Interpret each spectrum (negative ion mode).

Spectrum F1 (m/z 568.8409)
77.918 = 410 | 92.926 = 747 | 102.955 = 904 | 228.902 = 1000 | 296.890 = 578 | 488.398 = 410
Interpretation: Reads as inorganic or metal-containing ion. Confidence 0.80. It comes off at 1046 s. CE 25.

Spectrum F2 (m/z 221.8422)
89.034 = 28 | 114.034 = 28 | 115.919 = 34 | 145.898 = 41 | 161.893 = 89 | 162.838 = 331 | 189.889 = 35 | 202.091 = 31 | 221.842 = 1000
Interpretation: Reads as inorganic or metal-containing ion. Confidence 0.80. It comes off at 1046 s. CE 25.

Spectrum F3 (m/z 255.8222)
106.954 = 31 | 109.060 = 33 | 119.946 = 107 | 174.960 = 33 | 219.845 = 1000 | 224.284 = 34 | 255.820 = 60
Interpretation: Reads as inorganic or metal-containing ion. Confidence 0.65. It comes off at 1047 s. CE 25.

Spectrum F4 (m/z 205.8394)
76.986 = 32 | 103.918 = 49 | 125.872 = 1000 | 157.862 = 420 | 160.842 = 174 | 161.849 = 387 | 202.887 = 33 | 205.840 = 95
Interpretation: Reads as inorganic or metal-containing ion. Confidence 0.80. It comes off at 1047 s. CE 25.

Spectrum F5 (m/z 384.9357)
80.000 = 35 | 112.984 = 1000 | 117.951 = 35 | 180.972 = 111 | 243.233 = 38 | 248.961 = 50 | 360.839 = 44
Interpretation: Reads as salt cluster ion (C6O6F9Na2-). Confidence 0.96. It comes off at 1048 s. CE 25.

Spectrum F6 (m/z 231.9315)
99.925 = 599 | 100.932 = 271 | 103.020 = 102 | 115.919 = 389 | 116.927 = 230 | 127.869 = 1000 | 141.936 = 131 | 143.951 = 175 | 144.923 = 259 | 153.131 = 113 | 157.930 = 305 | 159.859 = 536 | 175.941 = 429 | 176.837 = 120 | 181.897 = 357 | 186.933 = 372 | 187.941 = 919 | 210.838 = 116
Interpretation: Reads as inorganic or metal-containing ion. Confidence 0.80. It comes off at 1048 s. CE 25.

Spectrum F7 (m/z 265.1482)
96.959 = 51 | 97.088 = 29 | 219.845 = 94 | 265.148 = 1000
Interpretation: Reads as inorganic or metal-containing ion. This scan alone may not settle the call. Confidence 0.78. It comes off at 1048 s. CE 25.

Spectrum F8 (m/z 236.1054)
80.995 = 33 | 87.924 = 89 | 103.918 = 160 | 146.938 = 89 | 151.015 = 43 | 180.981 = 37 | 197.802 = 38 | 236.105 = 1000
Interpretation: Reads as inorganic or metal-containing ion. This scan alone may not settle the call. Confidence 0.78. It comes off at 1048 s. CE 25.

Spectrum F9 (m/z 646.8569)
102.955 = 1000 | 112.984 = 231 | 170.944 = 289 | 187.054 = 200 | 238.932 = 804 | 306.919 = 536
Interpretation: Reads as inorganic or metal-containing ion. Confidence 0.80. It comes off at 1048 s. CE 25.

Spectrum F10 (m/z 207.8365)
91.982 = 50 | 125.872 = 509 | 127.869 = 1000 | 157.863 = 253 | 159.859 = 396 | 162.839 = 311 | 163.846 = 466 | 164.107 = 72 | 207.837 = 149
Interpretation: Reads as inorganic or metal-containing ion. Confidence 0.80. It comes off at 1048 s. CE 25.

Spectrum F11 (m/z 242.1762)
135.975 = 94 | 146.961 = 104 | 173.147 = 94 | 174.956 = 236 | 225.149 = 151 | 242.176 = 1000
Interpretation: Ion formula probably C13H24NO3-. This scan alone may not settle the call. It comes off at 1049 s. CE 25.

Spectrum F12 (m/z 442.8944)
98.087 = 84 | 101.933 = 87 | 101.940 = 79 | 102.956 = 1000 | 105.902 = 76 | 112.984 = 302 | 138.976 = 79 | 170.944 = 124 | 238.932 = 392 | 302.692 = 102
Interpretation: Reads as inorganic or metal-containing ion. Confidence 0.80. It comes off at 1049 s. CE 25.

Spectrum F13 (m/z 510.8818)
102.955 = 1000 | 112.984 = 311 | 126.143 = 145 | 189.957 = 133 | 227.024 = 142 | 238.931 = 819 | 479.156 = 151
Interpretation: Reads as inorganic or metal-containing ion. Confidence 0.80. It comes off at 1049 s. CE 25.

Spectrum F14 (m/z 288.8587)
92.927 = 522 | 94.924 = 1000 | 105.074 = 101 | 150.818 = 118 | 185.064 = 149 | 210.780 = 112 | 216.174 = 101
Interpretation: Reads as inorganic or metal-containing ion. Confidence 0.65. It comes off at 1050 s. CE 25.

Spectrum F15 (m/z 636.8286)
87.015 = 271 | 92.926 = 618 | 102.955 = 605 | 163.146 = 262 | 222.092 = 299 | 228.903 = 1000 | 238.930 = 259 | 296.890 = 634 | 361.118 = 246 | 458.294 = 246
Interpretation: Reads as inorganic or metal-containing ion. Confidence 0.80. It comes off at 1050 s. CE 25.

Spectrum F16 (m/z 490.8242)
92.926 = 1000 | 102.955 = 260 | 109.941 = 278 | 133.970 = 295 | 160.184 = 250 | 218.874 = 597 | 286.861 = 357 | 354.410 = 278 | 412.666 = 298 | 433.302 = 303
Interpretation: Reads as inorganic or metal-containing ion. Confidence 0.80. It comes off at 1050 s. CE 25.

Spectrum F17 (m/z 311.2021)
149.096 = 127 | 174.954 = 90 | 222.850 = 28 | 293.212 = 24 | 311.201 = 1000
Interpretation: Likely formula C21H28O2 ([M-H]-, ion C21H27O2-). It comes off at 1051 s. CE 25.

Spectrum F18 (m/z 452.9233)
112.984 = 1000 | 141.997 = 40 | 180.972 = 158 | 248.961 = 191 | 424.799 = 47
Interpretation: Reads as inorganic or metal-containing ion. Confidence 0.80. It comes off at 1051 s. CE 25.

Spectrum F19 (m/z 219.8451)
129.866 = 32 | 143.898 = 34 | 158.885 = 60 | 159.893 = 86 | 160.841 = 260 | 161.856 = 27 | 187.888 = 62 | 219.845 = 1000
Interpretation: Reads as inorganic or metal-containing ion. Confidence 0.80. It comes off at 1051 s. CE 25.

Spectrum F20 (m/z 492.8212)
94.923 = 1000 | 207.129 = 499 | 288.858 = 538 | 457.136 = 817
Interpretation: Reads as inorganic or metal-containing ion. This scan alone may not settle the call. Confidence 0.78. It comes off at 1051 s. CE 25.

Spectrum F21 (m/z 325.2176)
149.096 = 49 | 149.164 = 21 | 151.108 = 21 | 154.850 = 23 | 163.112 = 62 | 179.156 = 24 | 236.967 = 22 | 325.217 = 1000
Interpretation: Composition C22H29O2-; not identified further. This scan alone may not settle the call. It comes off at 1052 s. CE 25.

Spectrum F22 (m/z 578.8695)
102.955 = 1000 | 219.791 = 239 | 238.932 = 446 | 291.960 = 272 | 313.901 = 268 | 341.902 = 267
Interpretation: Reads as inorganic or metal-containing ion. Confidence 0.65. It comes off at 1052 s. CE 25.

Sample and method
Species: Homo sapiens
Instrument: Thermo Q Exactive Orbitrap
Run details: blank or medium control
Extract: methanol-chloroform lipid extraction
Genotype: control shRNA (shNC)
Medium: DMEM with 10% fetal bovine serum
Strain: RCC4
Material: renal cancer cells
Method: negative ion mode
Data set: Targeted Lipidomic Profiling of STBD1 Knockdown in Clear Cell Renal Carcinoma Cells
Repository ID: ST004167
